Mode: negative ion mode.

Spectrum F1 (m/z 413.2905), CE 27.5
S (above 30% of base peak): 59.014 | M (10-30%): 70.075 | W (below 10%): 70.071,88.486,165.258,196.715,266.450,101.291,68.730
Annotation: Ion C23H41O6-, likely [M-H]- of C23H42O6; structure open. (p = 0.87).
Peak formulas, by exact mass: 59.014 C2H3O2-

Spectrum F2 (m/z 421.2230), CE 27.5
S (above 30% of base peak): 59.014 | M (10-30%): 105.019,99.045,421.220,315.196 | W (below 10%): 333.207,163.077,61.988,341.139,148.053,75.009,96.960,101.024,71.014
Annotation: Best ion formula, uncertain: C23H33O7-. (p = 0.89).
Peak formulas, by exact mass: 421.220 precursor | 163.077 C10H11O2- | 105.019 C3H5O4- | 99.045 C5H7O2- | 59.014 C2H3O2-

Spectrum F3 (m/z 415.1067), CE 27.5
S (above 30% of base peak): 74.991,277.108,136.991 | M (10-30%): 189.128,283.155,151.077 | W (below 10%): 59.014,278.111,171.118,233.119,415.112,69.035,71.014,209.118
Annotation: Fragments with one fitting formula: 171.118 C13H15-, 71.014 C3H3O2-, 69.035 C4H5O-, 59.014 C2H3O2-.

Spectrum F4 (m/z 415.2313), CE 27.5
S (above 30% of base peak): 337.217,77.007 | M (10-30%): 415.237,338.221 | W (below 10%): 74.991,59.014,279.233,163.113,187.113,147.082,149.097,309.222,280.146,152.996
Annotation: The ion is C25H35O3S-.

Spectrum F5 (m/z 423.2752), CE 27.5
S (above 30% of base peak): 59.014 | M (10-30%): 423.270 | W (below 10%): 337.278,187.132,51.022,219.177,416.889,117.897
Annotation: Ion C24H39O6-, likely [M-H]- of C24H40O6; structure open. (p = 0.80).
Peak formulas, by exact mass: 59.014 C2H3O2-

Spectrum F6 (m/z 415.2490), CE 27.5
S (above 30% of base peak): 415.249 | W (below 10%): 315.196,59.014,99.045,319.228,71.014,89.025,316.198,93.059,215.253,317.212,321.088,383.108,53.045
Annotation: The ion is C25H35O5-.

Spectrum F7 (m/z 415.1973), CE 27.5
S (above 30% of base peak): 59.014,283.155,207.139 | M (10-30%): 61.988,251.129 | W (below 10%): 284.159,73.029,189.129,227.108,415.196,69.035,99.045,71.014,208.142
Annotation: Losses from the precursor: C5H8O4 to 283.155. Fragments with one fitting formula: 73.029 C3H5O2-, 59.014 C2H3O2-.

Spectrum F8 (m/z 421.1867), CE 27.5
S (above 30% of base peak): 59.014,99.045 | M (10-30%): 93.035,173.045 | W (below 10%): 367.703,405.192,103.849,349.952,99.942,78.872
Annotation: Ion C22H29O8-, likely [M-H]- of C22H30O8; structure open. (p = 0.81).
Possible structures for C22H30O8 [M-H]- (probability): 0.20 CC(=O)OC1CCC2(O)CC3(O)OC(=O)C(C)=C3C(OC(=O)C=C(C)C)C2(C)C1C | 0.06 CC=C(C)C(=O)OC1CCC2(O)CC3(O)OC(=O)C(C)=C3C(OC(C)=O)C2(C)C1C | 0.74 none of these
Peak formulas, by exact mass: 173.045 C7H9O5- | 99.045 C5H7O2- | 93.035 C6H5O- | 59.014 C2H3O2-

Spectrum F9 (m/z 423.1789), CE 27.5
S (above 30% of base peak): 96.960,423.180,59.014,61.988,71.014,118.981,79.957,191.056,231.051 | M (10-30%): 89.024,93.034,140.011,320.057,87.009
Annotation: Fragments with one fitting formula: 93.034 C6H5O-, 89.024 C3H5O3-, 87.009 C3H3O3-, 71.014 C3H3O2-, 59.014 C2H3O2-. Possible markers: 93.034 (phenolate), 89.024 (lactate).

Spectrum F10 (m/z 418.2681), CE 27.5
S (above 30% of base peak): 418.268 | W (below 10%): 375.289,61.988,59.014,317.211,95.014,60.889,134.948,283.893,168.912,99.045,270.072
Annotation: Fragments with one fitting formula: 95.014 C5H3O2-, 59.014 C2H3O2-.

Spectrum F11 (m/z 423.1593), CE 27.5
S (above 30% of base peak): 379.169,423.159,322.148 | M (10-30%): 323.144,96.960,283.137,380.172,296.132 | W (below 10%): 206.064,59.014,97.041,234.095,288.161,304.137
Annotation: Losses from the precursor: CO2 to 379.169. Fragments with one fitting formula: 59.014 C2H3O2-.

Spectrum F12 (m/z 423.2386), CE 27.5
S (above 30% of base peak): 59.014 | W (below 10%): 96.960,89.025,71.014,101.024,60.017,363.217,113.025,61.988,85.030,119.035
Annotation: Ion C23H35O7-, likely [M-H]- of C23H36O7; structure open. (p = 0.78).
Peak formulas, by exact mass: 59.014 C2H3O2-

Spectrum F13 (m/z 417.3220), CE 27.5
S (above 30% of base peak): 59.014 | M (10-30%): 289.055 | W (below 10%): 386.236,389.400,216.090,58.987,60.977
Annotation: Best ion formula, uncertain: C23H45O6-. (p = 0.86).
Peak formulas, by exact mass: 59.014 C2H3O2-

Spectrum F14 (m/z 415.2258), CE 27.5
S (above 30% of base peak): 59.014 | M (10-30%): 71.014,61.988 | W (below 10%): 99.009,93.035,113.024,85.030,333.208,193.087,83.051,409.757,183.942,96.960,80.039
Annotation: Best ion formula, uncertain: C22H36ClO5-. (p = 0.54).
Peak formulas, by exact mass: 333.208 C20H29O4- | 193.087 C11H13O3- | 113.024 C5H5O3- | 99.009 C4H3O3- | 93.035 C6H5O- | 85.030 C4H5O2- | 83.051 C5H7O- | 71.014 C3H3O2- | 59.014 C2H3O2-

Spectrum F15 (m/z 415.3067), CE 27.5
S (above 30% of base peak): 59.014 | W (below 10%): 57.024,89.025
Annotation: Ion C23H43O6-, likely [M-H]- of C23H44O6; structure open. (p = 0.88).
Peak formulas, by exact mass: 89.025 C3H5O3- | 59.014 C2H3O2-

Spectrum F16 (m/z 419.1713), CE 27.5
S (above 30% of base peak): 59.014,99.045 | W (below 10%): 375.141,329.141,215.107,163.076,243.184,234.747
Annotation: Ion C22H27O8-, likely [M-H]- of C22H28O8; structure open. (p = 0.84).
Possible structures for C22H28O8 [M-H]- (probability): 0.08 CC=C(C)C(=O)OC1CC(C)C2(O)CCC(C)(C=C3OC(=O)C(COC(C)=O)=C31)O2 | 0.05 Eupacunolin, C=C1C(=O)OC2C=C(CO)C(OC(C)=O)CC(O)C(C)=CC(OC(=O)C(C)=CC)C12 | 0.87 none of these
Peak formulas, by exact mass: 329.141 C19H21O5- | 163.076 C10H11O2- | 99.045 C5H7O2- | 59.014 C2H3O2-

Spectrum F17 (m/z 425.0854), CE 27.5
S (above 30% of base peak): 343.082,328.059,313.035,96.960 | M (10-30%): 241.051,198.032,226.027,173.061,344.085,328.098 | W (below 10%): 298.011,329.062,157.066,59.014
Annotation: Fragments with one fitting formula: 157.066 C11H9O-, 59.014 C2H3O2-.

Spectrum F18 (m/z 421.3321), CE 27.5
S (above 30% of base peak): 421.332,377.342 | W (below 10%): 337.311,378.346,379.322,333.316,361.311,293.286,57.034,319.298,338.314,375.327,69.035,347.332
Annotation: Ion C26H45O4-, likely [M-H]- of C26H46O4; structure open.

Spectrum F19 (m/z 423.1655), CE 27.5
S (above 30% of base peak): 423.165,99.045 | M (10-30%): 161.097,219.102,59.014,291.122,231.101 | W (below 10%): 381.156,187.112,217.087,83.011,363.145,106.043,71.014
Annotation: Best ion formula, uncertain: C21H27O9-. (p = 0.55).
Peak formulas, by exact mass: 423.165 precursor | 381.156 C19H25O8- | 363.145 C19H23O7- | 217.087 C13H13O3- | 161.097 C11H13O- | 99.045 C5H7O2- | 71.014 C3H3O2- | 59.014 C2H3O2-

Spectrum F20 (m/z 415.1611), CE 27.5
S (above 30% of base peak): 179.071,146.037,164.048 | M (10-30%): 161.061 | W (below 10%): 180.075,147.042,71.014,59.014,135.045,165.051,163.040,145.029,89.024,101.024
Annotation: [M-H]- of C19H28O10; a weak lead is COc1cc(C=CCO)ccc1OC(CO)COC1OC(CO)C(O)C(O)C1O or something close to it. (p = 0.52).
Possible structures for C19H28O10 [M-H]- (probability): 0.32 COc1cc(C=CCO)ccc1OC(CO)COC1OC(CO)C(O)C(O)C1O | 0.68 none of these
Peak formulas, by exact mass: 179.071 C10H11O3- | 164.048 C9H8O3-• | 161.061 C10H9O2- | 146.037 C9H6O2-•

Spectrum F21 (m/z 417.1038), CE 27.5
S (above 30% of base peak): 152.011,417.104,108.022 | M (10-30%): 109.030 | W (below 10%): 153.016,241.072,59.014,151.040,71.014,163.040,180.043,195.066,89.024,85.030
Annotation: [M-H]- of C17H22O12; a weak lead is O=C(O)c1cc(OC2OCC(O)C(O)C2OC2OCC(O)(CO)C2O)ccc1O or something close to it. Likely class: Organooxygen compounds. (p = 0.52).
Possible structures for C17H22O12 [M-H]- (probability): 0.30 O=C(O)c1cc(OC2OCC(O)C(O)C2OC2OCC(O)(CO)C2O)ccc1O | 0.70 none of these
Peak formulas, by exact mass: 417.104 precursor | 152.011 C7H4O4-• | 109.030 C6H5O2- | 108.022 C6H4O2-•

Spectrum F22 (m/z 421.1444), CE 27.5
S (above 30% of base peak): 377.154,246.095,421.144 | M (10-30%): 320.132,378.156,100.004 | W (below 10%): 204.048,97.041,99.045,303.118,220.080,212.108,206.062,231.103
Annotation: Fragments with one fitting formula: 100.004 C3H2NO3-, 99.045 C5H7O2-, 97.041 C4H5N2O-.

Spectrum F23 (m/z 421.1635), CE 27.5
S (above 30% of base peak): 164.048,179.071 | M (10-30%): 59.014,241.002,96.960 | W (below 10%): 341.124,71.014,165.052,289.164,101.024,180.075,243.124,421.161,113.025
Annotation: Fragments with one fitting formula: 71.014 C3H3O2-, 59.014 C2H3O2-.

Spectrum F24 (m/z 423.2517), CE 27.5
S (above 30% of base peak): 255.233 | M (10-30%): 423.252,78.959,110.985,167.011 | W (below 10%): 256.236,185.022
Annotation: [M-H]- of C20H41O7P; a weak lead is CCCCCCCCCCCCCCCC(=O)OCC(O)COP(=O)(O)OC or something close to it. Likely class: Glycerophospholipids. (p = 0.56).
Possible structures for C20H41O7P [M-H]- (probability): 0.56 CCCCCCCCCCCCCCCC(=O)OCC(O)COP(=O)(O)OC | 0.04 CCCCCCCCCCCCCCCC(=O)OC(CO)COP(=O)(O)OC (in silico) | 0.04 (2-methoxy-3-phosphonooxypropyl) hexadecanoate, CCCCCCCCCCCCCCCC(=O)OCC(COP(=O)(O)O)OC | 0.36 none of these
Peak formulas, by exact mass: 423.252 precursor | 255.233 C16H31O2- | 167.011 C4H8O5P- | 110.985 CH4O4P- | 78.959 O3P-

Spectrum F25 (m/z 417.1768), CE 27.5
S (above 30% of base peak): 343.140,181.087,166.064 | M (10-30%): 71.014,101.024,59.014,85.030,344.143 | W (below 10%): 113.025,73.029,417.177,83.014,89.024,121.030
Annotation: The ion is C19H29O10-. (p = 1.00).
Peak formulas, by exact mass: 417.177 precursor | 181.087 C10H13O3- | 166.064 C9H10O3-• | 121.030 C7H5O2- | 113.025 C5H5O3- | 101.024 C4H5O3- | 89.024 C3H5O3- | 85.030 C4H5O2- | 83.014 C4H3O2- | 73.029 C3H5O2- | 71.014 C3H3O2- | 59.014 C2H3O2-

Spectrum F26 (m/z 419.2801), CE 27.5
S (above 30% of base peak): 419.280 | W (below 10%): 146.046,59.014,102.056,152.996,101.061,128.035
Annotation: Best ion formula, uncertain: C25H39O5-.

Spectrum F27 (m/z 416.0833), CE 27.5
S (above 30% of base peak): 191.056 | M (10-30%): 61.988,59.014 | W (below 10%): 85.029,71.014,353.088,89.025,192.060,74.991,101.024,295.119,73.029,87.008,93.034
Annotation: Best ion formula, uncertain: C16H18NO12-. (p = 0.78).
Peak formulas, by exact mass: 191.056 C7H11O6- | 89.025 C3H5O3- | 85.029 C4H5O2- | 71.014 C3H3O2- | 59.014 C2H3O2-

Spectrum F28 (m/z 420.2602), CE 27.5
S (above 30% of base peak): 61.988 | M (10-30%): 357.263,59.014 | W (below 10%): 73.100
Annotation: Best ion formula, uncertain: C20H38NO8-. (p = 0.89).
Peak formulas, by exact mass: 59.014 C2H3O2-

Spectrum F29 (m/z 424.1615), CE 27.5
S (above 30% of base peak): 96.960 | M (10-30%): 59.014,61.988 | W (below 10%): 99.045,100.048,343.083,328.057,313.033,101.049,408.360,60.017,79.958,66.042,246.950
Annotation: Fragments with one fitting formula: 99.045 C5H7O2-, 59.014 C2H3O2-.

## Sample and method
Organism listed for the study: Helianthus annuus
Acquired on: Q Exactive
Project: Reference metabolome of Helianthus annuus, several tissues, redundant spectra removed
